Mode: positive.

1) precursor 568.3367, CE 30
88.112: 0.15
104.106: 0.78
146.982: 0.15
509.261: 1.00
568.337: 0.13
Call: Best ion formula, uncertain: C28H52NNaO7P+. Likely class: Glycerophospholipids. Retention 175 s.
Fragment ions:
m/z 88.112 C5H14N+
m/z 104.106 C5H14NO+
m/z 146.982 C2H5NaO4P+
m/z 568.337 C28H52NNaO7P+ precursor

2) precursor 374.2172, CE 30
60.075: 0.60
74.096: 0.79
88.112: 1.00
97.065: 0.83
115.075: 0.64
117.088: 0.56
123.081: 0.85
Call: Best ion formula, uncertain: C18H32NO7+. This scan alone may not settle the call. The spectrum may be mixed. Retention 175 s.
Fragment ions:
m/z 74.096 C4H12N+
m/z 88.112 C5H14N+
m/z 97.065 C6H9O+
m/z 115.075 C6H11O2+
m/z 123.081 C8H11O+

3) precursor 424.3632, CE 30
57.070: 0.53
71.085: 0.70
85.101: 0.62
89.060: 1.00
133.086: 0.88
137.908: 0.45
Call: [M+NH4]+ of C22H46O6; probably Laureth-5, CCCCCCCCCCCCOCCOCCOCCOCCOCCO or a near isomer. Likely class: Organooxygen compounds. Retention 175 s.
Fragment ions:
m/z 57.070 C4H9+
m/z 71.085 C5H11+
m/z 85.101 C6H13+
Candidates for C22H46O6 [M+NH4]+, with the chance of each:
Laureth-5, CCCCCCCCCCCCOCCOCCOCCOCCOCCO, p=73%
something else, p=27%

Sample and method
Species: Caenorhabditis elegans
Mass spectrometer: Thermo Orbitrap ID-X Tribrid
Sample: genotype: wild type; material: whole worms (day 1 adults); method: positive mode lipidomics, C18; medium: NGM plates with OP50, 51 mM NaCl; time: day 1 adult; chromatography: Reversed phase; Thermo Accucore Vanquish C18+ UHPLC (100 x 2.1mm, 1.5um)
Study: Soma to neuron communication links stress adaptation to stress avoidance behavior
